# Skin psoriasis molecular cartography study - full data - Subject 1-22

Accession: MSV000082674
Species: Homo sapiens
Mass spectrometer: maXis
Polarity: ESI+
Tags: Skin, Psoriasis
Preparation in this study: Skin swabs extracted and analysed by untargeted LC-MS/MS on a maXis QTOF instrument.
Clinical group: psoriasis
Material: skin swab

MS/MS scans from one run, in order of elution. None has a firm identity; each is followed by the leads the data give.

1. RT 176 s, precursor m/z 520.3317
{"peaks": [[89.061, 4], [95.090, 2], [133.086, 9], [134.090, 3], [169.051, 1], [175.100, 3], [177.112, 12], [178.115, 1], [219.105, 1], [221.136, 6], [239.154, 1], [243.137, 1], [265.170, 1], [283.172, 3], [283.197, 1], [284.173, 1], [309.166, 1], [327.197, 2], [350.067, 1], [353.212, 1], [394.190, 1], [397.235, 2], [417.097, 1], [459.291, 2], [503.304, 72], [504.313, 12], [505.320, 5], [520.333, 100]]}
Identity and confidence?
[M+NH4]+ of C22H46O12; best candidate, uncertain: undecaethylene glycol, OCCOCCOCCOCCOCCOCCOCCOCCOCCOCCOCCO. Likely class: Organooxygen compounds. A better scan would help confirm this. Confidence 0.69.
Candidates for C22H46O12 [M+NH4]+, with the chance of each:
  undecaethylene glycol, OCCOCCOCCOCCOCCOCCOCCOCCOCCOCCOCCO: 69%
  something else: 31%

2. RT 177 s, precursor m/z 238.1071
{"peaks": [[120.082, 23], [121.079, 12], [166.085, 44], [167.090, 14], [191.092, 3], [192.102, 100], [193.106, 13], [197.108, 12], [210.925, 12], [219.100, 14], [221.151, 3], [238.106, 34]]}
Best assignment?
Ion formula C12H16NO4+; adduct and structure open. A better scan would help confirm this.

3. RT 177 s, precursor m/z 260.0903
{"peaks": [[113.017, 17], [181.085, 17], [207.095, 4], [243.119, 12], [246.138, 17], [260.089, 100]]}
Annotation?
Ion formula C12H15NNaO4+; adduct and structure open. This ion alone may not settle the call.

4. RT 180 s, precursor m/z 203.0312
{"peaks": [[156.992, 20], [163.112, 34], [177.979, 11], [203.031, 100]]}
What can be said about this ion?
Best ion formula, uncertain: C9H8NaO4+. This ion alone may not settle the call.

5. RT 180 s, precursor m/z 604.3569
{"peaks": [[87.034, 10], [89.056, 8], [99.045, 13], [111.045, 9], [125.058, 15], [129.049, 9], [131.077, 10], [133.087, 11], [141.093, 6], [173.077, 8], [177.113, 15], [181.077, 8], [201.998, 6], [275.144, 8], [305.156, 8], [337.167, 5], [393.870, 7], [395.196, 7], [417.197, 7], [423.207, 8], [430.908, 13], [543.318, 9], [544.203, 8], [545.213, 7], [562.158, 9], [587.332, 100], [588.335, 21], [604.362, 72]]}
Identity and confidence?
Precursor loses NH3 to 587.332. By mass alone: 99.045 C5H7O2+.

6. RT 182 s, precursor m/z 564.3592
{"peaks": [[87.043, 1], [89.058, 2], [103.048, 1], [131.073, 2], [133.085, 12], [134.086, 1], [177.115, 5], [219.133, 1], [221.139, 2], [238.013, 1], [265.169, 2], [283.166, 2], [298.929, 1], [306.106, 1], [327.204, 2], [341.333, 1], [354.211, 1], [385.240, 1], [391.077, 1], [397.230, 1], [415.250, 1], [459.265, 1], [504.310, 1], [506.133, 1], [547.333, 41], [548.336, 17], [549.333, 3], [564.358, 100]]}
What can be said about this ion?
[M+NH4]+ of C24H50O13, probably dodecaethylene glycol, OCCOCCOCCOCCOCCOCCOCCOCCOCCOCCOCCOCCO. Likely class: Organooxygen compounds. A better scan would help confirm this. Confidence 0.80.
Candidates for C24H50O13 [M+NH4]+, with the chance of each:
  dodecaethylene glycol, OCCOCCOCCOCCOCCOCCOCCOCCOCCOCCOCCOCCO: 80%
  something else: 20%

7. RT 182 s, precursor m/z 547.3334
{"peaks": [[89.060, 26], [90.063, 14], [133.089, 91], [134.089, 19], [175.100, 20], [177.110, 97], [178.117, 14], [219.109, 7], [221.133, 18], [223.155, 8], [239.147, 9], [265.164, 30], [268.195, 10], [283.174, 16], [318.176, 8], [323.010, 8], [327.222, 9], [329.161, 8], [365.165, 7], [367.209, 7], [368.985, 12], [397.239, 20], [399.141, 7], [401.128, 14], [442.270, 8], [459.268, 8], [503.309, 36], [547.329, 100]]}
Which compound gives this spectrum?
Ion formula C24H51O13+; adduct and structure open. A better scan would help confirm this.

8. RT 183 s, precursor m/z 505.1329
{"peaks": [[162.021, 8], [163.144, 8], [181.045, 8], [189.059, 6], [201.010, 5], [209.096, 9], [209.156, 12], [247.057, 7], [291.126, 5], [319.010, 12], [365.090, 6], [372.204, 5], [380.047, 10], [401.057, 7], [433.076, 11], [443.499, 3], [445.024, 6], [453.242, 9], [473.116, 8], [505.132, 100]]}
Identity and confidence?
Best ion formula, uncertain: C22H26NaO12+. A better scan would help confirm this.

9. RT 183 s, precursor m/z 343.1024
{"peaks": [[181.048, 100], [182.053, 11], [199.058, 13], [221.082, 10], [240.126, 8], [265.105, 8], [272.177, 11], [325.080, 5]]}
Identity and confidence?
Ion formula C15H19O9+; adduct and structure open. A better scan would help confirm this. Confidence 0.95.
Candidates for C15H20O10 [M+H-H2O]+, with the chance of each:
  COc1cc(C(=O)OCC2OC(O)C(O)C(O)C2O)cc(OC)c1O: 27%
  Benzoic acid + 1O, 2MeO, O-Hex, COc1cc(C(=O)OC2OC(CO)C(O)C(O)C2O)cc(OC)c1O: 6%
  something else: 67%

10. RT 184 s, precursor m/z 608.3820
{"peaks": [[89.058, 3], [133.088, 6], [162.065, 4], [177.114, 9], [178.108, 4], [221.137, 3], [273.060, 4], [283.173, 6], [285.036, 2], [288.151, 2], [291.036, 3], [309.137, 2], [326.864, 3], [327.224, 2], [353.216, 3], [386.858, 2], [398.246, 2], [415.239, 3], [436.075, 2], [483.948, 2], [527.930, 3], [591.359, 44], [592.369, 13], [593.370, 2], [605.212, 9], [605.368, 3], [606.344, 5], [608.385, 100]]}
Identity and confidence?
Best ion formula, uncertain: C26H58NO14+. A better scan would help confirm this. Confidence 0.89.

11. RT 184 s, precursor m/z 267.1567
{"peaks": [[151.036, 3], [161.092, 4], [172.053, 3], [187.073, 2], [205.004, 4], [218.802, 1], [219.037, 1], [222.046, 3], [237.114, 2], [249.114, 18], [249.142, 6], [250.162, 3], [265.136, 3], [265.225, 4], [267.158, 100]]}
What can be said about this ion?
Best ion formula, uncertain: C15H23O4+. A better scan would help confirm this.

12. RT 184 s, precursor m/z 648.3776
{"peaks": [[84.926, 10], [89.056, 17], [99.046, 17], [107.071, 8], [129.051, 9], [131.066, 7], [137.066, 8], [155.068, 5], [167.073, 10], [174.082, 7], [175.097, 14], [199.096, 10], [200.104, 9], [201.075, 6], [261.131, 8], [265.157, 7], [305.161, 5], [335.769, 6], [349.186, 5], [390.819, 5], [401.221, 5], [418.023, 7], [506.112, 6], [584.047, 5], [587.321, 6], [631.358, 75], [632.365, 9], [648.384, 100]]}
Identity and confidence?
Ion C28H58NO15+, likely [M+NH4]+ of C28H54O15; structure open. A better scan would help confirm this. Confidence 0.83.
Candidates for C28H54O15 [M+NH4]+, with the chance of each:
  OCCOCCOCCOCCOCCOCCOC1COC2C(OCCOCCOCCOCCOCCO)COC12 (in silico): 7%
  O=C(O)CCCCC(=O)OCCOCCOCCOCCOCCOCCOCCOCCOCCOCCOCCO: 4%
  something else: 89%

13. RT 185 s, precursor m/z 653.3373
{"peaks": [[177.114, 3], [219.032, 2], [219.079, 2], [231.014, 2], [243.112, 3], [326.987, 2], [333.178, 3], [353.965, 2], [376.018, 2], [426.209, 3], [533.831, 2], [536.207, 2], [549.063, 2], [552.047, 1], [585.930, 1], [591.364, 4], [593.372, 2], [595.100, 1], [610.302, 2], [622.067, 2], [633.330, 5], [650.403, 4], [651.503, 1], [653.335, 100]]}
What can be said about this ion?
Best ion formula, uncertain: C28H54NaO15+. This ion alone may not settle the call.

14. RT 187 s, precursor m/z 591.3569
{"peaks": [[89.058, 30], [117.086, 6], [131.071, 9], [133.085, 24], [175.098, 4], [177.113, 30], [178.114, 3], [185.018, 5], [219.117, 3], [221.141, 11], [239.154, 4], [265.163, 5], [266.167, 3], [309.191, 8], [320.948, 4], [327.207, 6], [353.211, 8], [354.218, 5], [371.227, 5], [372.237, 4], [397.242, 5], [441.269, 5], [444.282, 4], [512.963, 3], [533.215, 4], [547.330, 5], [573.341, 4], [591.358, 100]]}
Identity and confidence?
Ion formula C26H55O14+; adduct and structure open. A better scan would help confirm this.

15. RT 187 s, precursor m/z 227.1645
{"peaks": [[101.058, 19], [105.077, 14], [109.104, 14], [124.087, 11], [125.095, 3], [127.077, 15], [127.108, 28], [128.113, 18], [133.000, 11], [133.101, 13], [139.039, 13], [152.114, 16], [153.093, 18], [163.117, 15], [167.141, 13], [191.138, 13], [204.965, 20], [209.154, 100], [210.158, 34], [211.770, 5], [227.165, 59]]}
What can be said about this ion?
Fragments: 209.154 C13H21O2+, 133.101 C10H13+. Ion C13H23O3+, likely [M+H]+ of C13H22O3; structure open. Some main peaks are unassigned, so the spectrum may be mixed.
